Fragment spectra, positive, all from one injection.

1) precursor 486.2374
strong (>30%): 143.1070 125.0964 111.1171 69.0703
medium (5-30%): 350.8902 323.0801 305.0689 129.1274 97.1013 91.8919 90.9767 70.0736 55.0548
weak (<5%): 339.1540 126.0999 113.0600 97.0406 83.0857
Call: Fragments with one fitting formula: 143.1070 C8H15O2+, 129.1274 C8H17O+, 125.0964 C8H13O+, 111.1171 C8H15+, 97.1013 C7H13+, 69.0703 C5H9+, 55.0548 C4H7+. No confident formula. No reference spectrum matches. Retention time: 216 s.

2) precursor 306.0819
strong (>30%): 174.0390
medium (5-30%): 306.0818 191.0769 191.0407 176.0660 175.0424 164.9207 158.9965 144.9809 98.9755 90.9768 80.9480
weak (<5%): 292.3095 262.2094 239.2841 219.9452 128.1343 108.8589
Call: Tentatively Guanosine, Nc1nc2c(ncn2C2OC(CO)C(O)C2O)c(=O)[nH]1 or a related isomer (C10H13N5O5, [M+Na]+). Class: Purine nucleosides. This ion alone may not settle the call. Estimated probability 0.63. Retention time: 24 s.
Fragment ions: m/z 306.0818 precursor; m/z 191.0769 C5H11N4O4+; m/z 191.0407 C4H7N4O5+; m/z 176.0660 C5H10N3O4+; m/z 174.0390 C5H5N5NaO+

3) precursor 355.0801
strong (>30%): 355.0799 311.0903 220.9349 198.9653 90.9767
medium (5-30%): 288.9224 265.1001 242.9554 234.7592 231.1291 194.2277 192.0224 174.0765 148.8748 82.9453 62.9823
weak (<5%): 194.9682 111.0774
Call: Mass differences fit CO2 to 311.0903. Fragments with one fitting formula: 174.0765 C7H12NO4+. No confident formula. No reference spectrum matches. Retention time: 230 s.

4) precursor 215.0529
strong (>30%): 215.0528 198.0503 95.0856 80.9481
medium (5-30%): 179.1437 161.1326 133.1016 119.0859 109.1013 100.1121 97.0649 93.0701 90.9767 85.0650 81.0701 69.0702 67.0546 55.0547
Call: Fragments with one fitting formula: 85.0650 C5H9O+, 55.0547 C4H7+. No confident formula. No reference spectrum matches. Retention time: 226 s.

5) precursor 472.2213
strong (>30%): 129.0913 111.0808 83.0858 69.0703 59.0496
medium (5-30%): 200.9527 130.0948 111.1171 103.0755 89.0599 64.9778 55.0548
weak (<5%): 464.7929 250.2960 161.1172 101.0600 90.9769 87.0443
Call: Fragments with one fitting formula: 129.0913 C7H13O2+, 111.1171 C8H15+, 111.0808 C7H11O+, 103.0755 C5H11O2+, 89.0599 C4H9O2+, 83.0858 C6H11+, 69.0703 C5H9+, 59.0496 C3H7O+, 55.0548 C4H7+. Ranked ion formulas (unconfirmed): C19H38NO10S+, score 0.22. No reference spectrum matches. Retention time: 209 s.

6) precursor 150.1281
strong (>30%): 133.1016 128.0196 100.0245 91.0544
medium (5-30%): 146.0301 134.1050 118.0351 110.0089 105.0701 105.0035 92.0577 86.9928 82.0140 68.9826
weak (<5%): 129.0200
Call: Ion formula C10H16N+; adduct and structure open. Much of the strong signal is not assigned to this ion. Retention time: 128 s.

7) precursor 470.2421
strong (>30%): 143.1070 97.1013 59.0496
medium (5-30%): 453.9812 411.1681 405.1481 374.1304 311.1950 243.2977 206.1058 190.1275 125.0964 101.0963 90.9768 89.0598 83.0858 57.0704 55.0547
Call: Fragments with one fitting formula: 143.1070 C8H15O2+, 125.0964 C8H13O+, 101.0963 C6H13O+, 97.1013 C7H13+, 89.0598 C4H9O2+, 83.0858 C6H11+, 59.0496 C3H7O+, 57.0704 C4H9+, 55.0547 C4H7+. Possible markers: 89.0598 (polyethylene glycol unit). No confident formula. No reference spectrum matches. Retention time: 288 s.

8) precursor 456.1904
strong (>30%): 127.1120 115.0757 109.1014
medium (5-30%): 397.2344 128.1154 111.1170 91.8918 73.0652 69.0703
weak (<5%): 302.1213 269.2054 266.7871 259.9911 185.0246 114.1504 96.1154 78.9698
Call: Fragments with one fitting formula: 127.1120 C8H15O+, 115.0757 C6H11O2+, 111.1170 C8H15+, 109.1014 C8H13+, 73.0652 C4H9O+, 69.0703 C5H9+. No confident formula. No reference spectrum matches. Retention time: 206 s.

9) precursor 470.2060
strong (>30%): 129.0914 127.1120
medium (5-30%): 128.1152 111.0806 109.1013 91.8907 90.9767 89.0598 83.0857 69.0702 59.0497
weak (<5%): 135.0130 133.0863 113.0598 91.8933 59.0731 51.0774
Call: Ranked ion formulas (unconfirmed): C19H36NO10S+, score 0.81. Under C19H36NO10S+: main product ions: 133.0863 C6H13O3+, 129.0914 C7H13O2+, 127.1120 C8H15O+, 113.0598 C6H9O2+, 111.0806 C7H11O+, 109.1013 C8H13+, 89.0598 C4H9O2+, 83.0857 C6H11+, 69.0702 C5H9+, 59.0497 C3H7O+. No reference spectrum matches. Retention time: 211 s.

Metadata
Source: Homo sapiens
Mass spectrometer: Q Exactive
Sample: material: serum
Project: U19 T1000 Serum Untargeted Metabolomics
Keywords: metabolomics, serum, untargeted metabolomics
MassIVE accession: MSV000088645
